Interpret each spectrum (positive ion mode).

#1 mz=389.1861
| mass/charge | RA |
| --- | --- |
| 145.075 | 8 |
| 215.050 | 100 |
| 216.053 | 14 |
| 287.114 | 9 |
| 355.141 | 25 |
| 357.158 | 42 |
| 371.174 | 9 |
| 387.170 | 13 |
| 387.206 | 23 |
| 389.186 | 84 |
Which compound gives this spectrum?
Formula: undetermined. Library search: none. RT 2.8 min.

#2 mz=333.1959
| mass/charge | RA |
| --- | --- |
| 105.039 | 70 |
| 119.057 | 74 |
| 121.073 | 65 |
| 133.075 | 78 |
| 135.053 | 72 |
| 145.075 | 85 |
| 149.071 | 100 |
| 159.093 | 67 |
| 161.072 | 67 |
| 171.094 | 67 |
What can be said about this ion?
Formula: undetermined. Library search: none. RT 2.8 min.

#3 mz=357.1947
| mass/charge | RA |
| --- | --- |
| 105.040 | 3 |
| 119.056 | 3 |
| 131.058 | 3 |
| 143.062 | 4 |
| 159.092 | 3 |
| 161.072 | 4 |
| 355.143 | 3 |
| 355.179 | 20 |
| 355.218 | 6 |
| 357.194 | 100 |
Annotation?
Formula: undetermined. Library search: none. RT 2.8 min.

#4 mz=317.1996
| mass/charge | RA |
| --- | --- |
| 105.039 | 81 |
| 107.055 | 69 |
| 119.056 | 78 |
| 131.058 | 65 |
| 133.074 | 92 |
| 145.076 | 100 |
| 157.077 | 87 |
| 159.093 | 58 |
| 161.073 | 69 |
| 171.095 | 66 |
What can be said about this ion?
Formula: undetermined. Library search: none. RT 2.8 min.

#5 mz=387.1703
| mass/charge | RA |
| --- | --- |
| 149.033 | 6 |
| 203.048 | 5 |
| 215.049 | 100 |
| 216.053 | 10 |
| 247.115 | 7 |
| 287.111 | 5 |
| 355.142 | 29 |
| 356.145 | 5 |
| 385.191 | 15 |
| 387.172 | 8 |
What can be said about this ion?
Mass differences fit CH4O to 355.142. Formula: undetermined. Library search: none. RT 2.9 min.

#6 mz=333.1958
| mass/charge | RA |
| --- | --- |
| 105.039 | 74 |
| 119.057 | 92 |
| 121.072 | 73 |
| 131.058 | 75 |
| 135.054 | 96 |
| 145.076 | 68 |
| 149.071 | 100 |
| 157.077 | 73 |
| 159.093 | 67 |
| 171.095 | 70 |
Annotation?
Formula: undetermined. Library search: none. RT 2.9 min.

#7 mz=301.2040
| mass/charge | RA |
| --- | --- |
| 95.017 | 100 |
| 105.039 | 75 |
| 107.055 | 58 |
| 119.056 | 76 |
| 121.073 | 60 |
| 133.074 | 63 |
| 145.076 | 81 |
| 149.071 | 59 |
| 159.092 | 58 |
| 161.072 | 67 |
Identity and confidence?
Formula: undetermined. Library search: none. RT 2.9 min.

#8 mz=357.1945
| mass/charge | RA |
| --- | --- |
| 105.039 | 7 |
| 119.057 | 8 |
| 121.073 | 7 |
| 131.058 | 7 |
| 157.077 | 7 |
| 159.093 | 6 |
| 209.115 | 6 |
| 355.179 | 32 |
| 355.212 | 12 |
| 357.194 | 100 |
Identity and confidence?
Formula: undetermined. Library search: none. RT 2.9 min.

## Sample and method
Species: Sarcophyton glaucum
Acquired on: maXis
Run details: material: soft coral tissue, dried; genotype: clade D; latitude and longitude as deposited: 7.27 N, 134.53 E; extract: dichloromethane-methanol (1:1); method: C18 reverse phase, ESI positive, maXis
Project: Sarcophyton coral samples from Palau
Keywords: coral
